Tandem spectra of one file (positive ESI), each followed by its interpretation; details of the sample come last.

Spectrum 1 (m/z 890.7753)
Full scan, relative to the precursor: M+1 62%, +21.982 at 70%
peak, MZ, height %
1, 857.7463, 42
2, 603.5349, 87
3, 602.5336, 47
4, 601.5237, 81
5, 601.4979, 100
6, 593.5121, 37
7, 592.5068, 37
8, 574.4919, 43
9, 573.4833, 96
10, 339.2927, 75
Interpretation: Unassigned. Observed at 7.0 min. Collision energy 20.

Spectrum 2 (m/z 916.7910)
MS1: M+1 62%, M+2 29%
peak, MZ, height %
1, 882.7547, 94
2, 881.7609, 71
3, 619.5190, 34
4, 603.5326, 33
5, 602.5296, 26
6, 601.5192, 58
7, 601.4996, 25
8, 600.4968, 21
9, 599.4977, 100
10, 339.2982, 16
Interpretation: Ion formula probably C57H106NO7+. Confidence 0.79. Observed at 7.0 min. Collision energy 20.
Assigned peaks: 600.4968 C38H66NO4+; 601.5192 C39H69O4+; 603.5326 C39H71O4+; 881.7609 C57H101O6+ (loss of H2O + NH3); 882.7547 C56H100NO6+ (loss of CH6O)

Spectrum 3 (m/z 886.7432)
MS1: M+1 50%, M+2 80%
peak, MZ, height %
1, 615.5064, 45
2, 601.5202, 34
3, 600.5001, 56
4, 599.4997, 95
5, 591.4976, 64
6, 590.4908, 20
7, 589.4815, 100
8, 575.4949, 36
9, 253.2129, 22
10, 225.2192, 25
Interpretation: Ion formula probably C55H100NO7+. Confidence 0.64. Observed at 7.0 min. Collision energy 20.
Assigned peaks: 575.4949 C33H67O7+; 589.4815 C37H65O5+; 591.4976 C37H67O5+; 600.5001 C38H66NO4+; 601.5202 C39H69O4+; 615.5064 C39H67O5+

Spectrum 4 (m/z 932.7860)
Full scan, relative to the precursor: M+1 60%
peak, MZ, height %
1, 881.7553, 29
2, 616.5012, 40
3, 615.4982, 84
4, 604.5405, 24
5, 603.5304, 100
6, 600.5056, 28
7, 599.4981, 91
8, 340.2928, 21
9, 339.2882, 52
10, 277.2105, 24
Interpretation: Ion formula probably C57H106NO8+. Class: Glycerolipids. Confidence 0.74. Observed at 7.0 min. Collision energy 20.
Assigned peaks: 339.2882 C21H39O3+; 600.5056 C38H66NO4+; 615.4982 C39H67O5+

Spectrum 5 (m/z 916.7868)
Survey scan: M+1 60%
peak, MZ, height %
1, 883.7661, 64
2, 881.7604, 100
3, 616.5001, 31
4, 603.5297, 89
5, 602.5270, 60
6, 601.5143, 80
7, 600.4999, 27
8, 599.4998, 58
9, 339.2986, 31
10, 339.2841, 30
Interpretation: Ion formula probably C57H104NO7+. Class: Glycerolipids. What was isolated is the M+2 isotope of that ion. Confidence 0.86. Observed at 7.0 min. Collision energy 20.

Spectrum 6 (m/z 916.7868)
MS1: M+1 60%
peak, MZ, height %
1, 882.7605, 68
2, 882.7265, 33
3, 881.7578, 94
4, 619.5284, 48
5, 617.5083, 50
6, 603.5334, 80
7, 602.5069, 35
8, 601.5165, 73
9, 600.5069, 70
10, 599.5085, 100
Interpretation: The ion is C57H104NO7+. What was isolated is the M+2 isotope of that ion. Confidence 0.92. Observed at 7.0 min. Collision energy 20.

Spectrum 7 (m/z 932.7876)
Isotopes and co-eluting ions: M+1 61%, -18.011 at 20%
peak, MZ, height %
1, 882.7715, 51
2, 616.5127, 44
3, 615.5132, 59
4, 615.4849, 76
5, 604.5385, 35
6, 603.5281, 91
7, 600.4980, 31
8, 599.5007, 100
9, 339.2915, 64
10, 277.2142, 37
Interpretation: Ion formula probably C57H106NO8+. This scan alone may not settle the call. Confidence 0.72. Observed at 7.0 min. Collision energy 20.
Assigned peaks: 339.2915 C21H39O3+; 600.4980 C38H66NO4+; 603.5281 C35H71O7+; 604.5385 C38H70NO4+; 615.4849 C35H67O8+; 616.5127 C35H70NO7+

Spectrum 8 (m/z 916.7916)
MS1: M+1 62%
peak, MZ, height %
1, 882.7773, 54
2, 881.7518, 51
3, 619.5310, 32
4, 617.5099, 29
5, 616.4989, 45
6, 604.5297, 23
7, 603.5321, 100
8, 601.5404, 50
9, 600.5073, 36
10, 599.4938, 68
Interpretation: Ion formula probably C57H106NO7+. This scan alone may not settle the call. Confidence 0.72. Observed at 7.0 min. Collision energy 20.
Assigned peaks: 599.4938 C35H67O7+; 600.5073 C38H66NO4+; 601.5404 C36H73O6+; 603.5321 C39H71O4+; 604.5297 C38H70NO4+; 616.4989 C38H66NO5+; 619.5310 C39H71O5+

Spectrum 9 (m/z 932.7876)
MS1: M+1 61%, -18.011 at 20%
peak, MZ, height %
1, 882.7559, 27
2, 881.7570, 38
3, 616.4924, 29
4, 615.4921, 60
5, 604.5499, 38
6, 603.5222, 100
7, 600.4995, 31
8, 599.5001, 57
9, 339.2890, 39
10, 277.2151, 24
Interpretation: Ion formula probably C57H106NO8+. Confidence 0.74. Observed at 7.0 min. Collision energy 20.
Assigned peaks: 277.2151 C18H29O2+; 339.2890 C21H39O3+; 600.4995 C38H66NO4+; 603.5222 C35H71O7+; 604.5499 C35H74NO6+; 615.4921 C35H67O8+; 616.4924 C38H66NO5+; 882.7559 C56H100NO6+ (loss of CH6O2)

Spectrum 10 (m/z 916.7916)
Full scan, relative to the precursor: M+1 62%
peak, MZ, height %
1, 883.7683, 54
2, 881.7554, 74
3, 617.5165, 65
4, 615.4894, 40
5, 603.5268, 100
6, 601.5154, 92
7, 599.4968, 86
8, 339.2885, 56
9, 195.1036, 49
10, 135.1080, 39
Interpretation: Ion formula probably C57H106NO7+. Class: Glycerolipids. Confidence 0.64. Observed at 7.1 min. Collision energy 20.
Assigned peaks: 195.1036 C11H15O3+; 339.2885 C21H39O3+; 599.4968 C35H67O7+; 603.5268 C35H71O7+; 617.5165 C39H69O5+

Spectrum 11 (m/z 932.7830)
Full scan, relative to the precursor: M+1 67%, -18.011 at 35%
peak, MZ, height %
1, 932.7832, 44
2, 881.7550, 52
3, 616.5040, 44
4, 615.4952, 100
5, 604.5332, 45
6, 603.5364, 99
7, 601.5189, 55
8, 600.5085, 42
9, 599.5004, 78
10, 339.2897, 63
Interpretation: Ion formula probably C57H106NO8+. This scan alone may not settle the call. Confidence 0.72. Observed at 7.1 min. Collision energy 20.
Assigned peaks: 339.2897 C21H39O3+; 601.5189 C39H69O4+; 603.5364 C39H71O4+; 604.5332 C38H70NO4+

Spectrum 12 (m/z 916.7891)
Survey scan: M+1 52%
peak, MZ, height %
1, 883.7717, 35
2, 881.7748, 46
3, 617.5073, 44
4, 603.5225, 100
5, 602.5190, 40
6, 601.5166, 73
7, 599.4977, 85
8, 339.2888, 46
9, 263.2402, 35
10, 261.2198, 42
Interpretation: Ion formula probably C57H106NO7+. Class: Glycerolipids. Confidence 0.74. Observed at 7.1 min. Collision energy 20.
Assigned peaks: 263.2402 C18H31O+; 339.2888 C21H39O3+; 601.5166 C39H69O4+; 602.5190 C38H68NO4+; 603.5225 C35H71O7+

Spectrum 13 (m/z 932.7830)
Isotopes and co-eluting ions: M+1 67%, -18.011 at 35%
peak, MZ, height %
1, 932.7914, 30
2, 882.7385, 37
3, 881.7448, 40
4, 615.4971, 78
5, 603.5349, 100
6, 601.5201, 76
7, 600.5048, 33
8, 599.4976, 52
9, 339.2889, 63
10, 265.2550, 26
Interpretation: Ion formula probably C57H106NO8+. This scan alone may not settle the call. Confidence 0.72. Observed at 7.1 min. Collision energy 20.
Assigned peaks: 265.2550 C18H33O+; 339.2889 C21H39O3+; 600.5048 C38H66NO4+; 601.5201 C39H69O4+; 603.5349 C39H71O4+; 615.4971 C39H67O5+; 932.7914 C57H106NO8+ precursor

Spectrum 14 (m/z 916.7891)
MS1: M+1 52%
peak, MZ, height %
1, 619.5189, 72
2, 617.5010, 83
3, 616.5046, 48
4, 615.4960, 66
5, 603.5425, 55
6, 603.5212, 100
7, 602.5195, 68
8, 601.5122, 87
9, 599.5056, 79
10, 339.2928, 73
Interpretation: Ion formula probably C57H106NO7+. Confidence 0.74. Observed at 7.1 min. Collision energy 20.
Assigned peaks: 339.2928 C21H39O3+; 599.5056 C39H67O4+; 601.5122 C35H69O7+; 602.5195 C38H68NO4+; 603.5212 C35H71O7+; 603.5425 C39H71O4+; 615.4960 C39H67O5+

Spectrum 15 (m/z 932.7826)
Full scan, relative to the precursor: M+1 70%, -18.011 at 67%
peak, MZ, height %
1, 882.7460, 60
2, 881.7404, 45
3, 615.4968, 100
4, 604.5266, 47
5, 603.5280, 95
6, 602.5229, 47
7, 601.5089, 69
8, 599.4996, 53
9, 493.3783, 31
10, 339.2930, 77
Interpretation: Ion formula probably C57H106NO8+. This scan alone may not settle the call. Confidence 0.72. Observed at 7.1 min. Collision energy 20.
Assigned peaks: 339.2930 C21H39O3+; 493.3783 C26H53O8+; 601.5089 C35H69O7+; 602.5229 C38H68NO4+; 603.5280 C35H71O7+; 615.4968 C39H67O5+

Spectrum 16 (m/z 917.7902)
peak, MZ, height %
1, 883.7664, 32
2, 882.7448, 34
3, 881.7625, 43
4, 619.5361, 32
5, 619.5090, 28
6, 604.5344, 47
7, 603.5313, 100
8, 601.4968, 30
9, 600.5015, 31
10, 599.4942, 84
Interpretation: Ion formula probably C57H106NO7+. What was isolated is the M+1 isotope of that ion. Confidence 0.72. Observed at 7.1 min. Collision energy 20.

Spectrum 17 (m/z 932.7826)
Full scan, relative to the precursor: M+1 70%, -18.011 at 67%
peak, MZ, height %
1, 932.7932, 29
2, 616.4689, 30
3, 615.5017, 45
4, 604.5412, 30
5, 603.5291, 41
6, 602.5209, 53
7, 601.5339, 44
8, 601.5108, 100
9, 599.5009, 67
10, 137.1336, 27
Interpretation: Ion formula probably C57H106NO8+. This scan alone may not settle the call. Confidence 0.72. Observed at 7.1 min. Collision energy 20.
Assigned peaks: 137.1336 C10H17+; 599.5009 C39H67O4+; 601.5108 C35H69O7+; 602.5209 C38H68NO4+; 615.5017 C39H67O5+; 932.7932 C57H106NO8+ precursor

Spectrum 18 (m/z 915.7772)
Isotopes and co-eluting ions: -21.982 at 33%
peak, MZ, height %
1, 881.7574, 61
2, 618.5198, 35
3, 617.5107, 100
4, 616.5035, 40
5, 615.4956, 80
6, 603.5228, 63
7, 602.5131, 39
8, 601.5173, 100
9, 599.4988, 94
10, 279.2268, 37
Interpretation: The ion is C57H104NO7+. Class: Glycerolipids. What was isolated is the M+1 isotope of that ion. Confidence 0.97. Observed at 7.1 min. Collision energy 20.

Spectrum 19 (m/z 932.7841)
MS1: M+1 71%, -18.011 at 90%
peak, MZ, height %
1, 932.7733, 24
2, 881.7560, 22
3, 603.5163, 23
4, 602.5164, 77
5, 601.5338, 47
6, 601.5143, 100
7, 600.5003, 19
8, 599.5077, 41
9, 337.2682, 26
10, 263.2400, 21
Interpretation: Ion formula probably C57H106NO8+. Confidence 0.58. Observed at 7.1 min. Collision energy 20.
Assigned peaks: 263.2400 C18H31O+; 599.5077 C39H67O4+; 600.5003 C38H66NO4+; 602.5164 C38H68NO4+

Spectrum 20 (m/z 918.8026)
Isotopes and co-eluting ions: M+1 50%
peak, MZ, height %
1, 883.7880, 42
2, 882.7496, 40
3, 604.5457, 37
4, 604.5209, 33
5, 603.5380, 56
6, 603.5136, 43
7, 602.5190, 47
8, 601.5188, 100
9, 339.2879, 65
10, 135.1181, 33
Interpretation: Ion formula probably C57H108NO7+. Confidence 0.74. Observed at 7.1 min. Collision energy 20.
Assigned peaks: 135.1181 C10H15+; 339.2879 C21H39O3+; 601.5188 C39H69O4+; 602.5190 C38H68NO4+; 603.5380 C39H71O4+; 604.5209 C34H70NO7+

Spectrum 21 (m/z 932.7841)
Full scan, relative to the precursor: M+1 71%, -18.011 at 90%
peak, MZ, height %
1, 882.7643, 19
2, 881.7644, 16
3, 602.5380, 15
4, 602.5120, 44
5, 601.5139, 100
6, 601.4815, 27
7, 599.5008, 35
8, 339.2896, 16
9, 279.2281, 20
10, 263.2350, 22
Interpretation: Ion formula probably C57H106NO8+. This scan alone may not settle the call. Confidence 0.72. Observed at 7.1 min. Collision energy 20.
Assigned peaks: 339.2896 C21H39O3+; 599.5008 C39H67O4+; 601.4815 C38H65O5+; 602.5120 C38H68NO4+; 602.5380 C35H72NO6+; 882.7643 C56H100NO6+ (loss of CH6O2)

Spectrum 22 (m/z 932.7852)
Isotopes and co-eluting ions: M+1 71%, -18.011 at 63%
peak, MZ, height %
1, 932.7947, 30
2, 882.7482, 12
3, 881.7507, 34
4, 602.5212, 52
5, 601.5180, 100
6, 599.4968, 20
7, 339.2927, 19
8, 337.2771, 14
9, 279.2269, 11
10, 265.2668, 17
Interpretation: Ion formula probably C57H106NO8+. Confidence 0.58. Observed at 7.1 min. Collision energy 20.
Assigned peaks: 337.2771 C21H37O3+; 339.2927 C21H39O3+; 599.4968 C35H67O7+; 601.5180 C39H69O4+; 602.5212 C38H68NO4+; 932.7947 C57H106NO8+ precursor

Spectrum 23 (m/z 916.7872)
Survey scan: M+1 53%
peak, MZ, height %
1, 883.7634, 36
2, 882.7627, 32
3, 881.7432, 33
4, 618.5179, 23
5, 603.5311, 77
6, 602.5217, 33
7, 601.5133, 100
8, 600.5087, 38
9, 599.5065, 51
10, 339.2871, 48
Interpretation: Ion formula probably C57H106NO7+. This scan alone may not settle the call. Confidence 0.72. Observed at 7.1 min. Collision energy 20.
Assigned peaks: 599.5065 C39H67O4+; 602.5217 C38H68NO4+; 618.5179 C38H68NO5+; 882.7627 C56H100NO6+ (loss of CH6O)

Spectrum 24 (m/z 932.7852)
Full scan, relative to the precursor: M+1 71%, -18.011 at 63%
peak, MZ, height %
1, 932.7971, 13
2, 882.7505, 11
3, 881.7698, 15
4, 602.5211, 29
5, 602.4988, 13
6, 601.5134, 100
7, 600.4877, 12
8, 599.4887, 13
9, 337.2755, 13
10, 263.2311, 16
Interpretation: Ion formula probably C57H106NO8+. Confidence 0.74. Observed at 7.1 min. Collision energy 20.
Assigned peaks: 337.2755 C21H37O3+; 599.4887 C35H67O7+; 600.4877 C34H66NO7+; 602.4988 C34H68NO7+; 602.5211 C38H68NO4+; 932.7971 C57H106NO8+ precursor

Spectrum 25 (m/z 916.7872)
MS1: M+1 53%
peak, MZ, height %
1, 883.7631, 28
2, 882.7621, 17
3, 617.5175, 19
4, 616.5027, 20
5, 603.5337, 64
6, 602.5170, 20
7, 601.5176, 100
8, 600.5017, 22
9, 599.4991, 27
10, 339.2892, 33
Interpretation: Ion formula probably C57H106NO7+. This scan alone may not settle the call. Confidence 0.72. Observed at 7.1 min. Collision energy 20.
Assigned peaks: 339.2892 C21H39O3+; 600.5017 C38H66NO4+; 601.5176 C39H69O4+; 602.5170 C38H68NO4+; 603.5337 C39H71O4+; 617.5175 C39H69O5+; 882.7621 C56H100NO6+ (loss of CH6O)

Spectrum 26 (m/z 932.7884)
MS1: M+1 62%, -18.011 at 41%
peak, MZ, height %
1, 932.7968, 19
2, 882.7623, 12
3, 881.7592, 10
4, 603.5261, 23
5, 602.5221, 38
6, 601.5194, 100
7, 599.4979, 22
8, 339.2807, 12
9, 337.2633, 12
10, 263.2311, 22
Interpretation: Ion formula probably C57H106NO8+. Class: Glycerolipids. Confidence 0.74. Observed at 7.2 min. Collision energy 20.
Assigned peaks: 601.5194 C39H69O4+; 882.7623 C56H100NO6+ (loss of CH6O2); 932.7968 C57H106NO8+ precursor

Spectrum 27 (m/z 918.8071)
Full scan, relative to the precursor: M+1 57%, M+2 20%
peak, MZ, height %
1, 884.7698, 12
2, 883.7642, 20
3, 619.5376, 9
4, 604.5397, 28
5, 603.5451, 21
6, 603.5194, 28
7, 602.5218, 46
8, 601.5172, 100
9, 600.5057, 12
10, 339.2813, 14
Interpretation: Ion formula probably C57H108NO7+. Confidence 0.79. Observed at 7.2 min. Collision energy 20.
Assigned peaks: 601.5172 C39H69O4+; 619.5376 C39H71O5+; 884.7698 C56H102NO6+ (loss of CH6O)

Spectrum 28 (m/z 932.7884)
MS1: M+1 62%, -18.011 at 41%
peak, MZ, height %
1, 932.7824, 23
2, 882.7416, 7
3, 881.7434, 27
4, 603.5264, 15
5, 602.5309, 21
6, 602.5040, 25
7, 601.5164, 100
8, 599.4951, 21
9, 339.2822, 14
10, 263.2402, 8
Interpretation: Ion formula probably C57H106NO8+. Observed at 7.2 min. Collision energy 20.

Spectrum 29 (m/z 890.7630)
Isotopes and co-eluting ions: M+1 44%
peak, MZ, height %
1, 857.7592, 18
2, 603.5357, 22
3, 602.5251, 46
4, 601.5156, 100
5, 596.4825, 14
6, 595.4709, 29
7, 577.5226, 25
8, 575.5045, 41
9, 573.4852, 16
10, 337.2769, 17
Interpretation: No annotation. Observed at 7.2 min. Collision energy 20.

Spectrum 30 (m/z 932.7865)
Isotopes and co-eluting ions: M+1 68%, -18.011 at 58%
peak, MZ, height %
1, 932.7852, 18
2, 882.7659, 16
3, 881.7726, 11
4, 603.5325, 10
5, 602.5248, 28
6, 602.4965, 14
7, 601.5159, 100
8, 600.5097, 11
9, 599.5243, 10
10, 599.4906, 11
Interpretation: Ion formula probably C57H106NO8+. Confidence 0.56. Observed at 7.2 min. Collision energy 20.
Assigned peaks: 599.4906 C35H67O7+; 599.5243 C36H71O6+; 602.4965 C34H68NO7+; 603.5325 C39H71O4+; 882.7659 C56H100NO6+ (loss of CH6O2); 932.7852 C57H106NO8+ precursor

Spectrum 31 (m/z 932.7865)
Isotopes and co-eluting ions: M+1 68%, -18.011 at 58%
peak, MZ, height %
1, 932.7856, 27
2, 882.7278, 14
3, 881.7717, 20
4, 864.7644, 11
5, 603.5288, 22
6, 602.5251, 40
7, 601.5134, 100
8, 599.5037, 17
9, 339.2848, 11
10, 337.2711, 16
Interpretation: Ion formula probably C57H106NO8+. Confidence 0.56. Observed at 7.2 min. Collision energy 20.
Assigned peaks: 599.5037 C39H67O4+; 864.7644 C53H102NO7+ (loss of C4H4O); 932.7856 C57H106NO8+ precursor

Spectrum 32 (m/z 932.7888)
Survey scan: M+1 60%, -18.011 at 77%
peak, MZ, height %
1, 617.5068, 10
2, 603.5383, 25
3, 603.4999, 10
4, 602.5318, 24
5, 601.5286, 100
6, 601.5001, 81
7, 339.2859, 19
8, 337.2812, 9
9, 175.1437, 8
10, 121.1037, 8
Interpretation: Ion formula probably C57H106NO8+. Confidence 0.64. Observed at 7.2 min. Collision energy 20.
Assigned peaks: 603.4999 C38H67O5+; 603.5383 C39H71O4+; 617.5068 C35H69O8+

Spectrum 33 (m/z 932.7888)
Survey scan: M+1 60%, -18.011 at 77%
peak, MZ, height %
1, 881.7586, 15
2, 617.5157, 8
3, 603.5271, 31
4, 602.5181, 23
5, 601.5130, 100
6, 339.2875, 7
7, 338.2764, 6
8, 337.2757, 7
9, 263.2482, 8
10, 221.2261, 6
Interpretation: Ion formula probably C57H106NO8+. Confidence 0.74. Observed at 7.2 min. Collision energy 20.
Assigned peaks: 221.2261 C16H29+; 337.2757 C21H37O3+; 603.5271 C35H71O7+; 617.5157 C39H69O5+

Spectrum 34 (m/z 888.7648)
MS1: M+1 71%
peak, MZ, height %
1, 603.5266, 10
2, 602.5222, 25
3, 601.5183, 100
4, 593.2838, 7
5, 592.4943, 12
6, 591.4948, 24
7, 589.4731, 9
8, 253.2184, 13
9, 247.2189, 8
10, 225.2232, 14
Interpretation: Ion formula probably C55H102NO7+. Observed at 7.2 min. Collision energy 20.
Assigned peaks: 225.2232 C15H29O+; 253.2184 C16H29O2+; 592.4943 C36H66NO5+; 601.5183 C39H69O4+

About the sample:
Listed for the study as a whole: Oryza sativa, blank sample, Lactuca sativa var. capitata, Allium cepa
MS platform: Waters Xevo G2 Q-Tof
Run details: organism: Glehnia littoralis; tissue: flower bud, flower
Data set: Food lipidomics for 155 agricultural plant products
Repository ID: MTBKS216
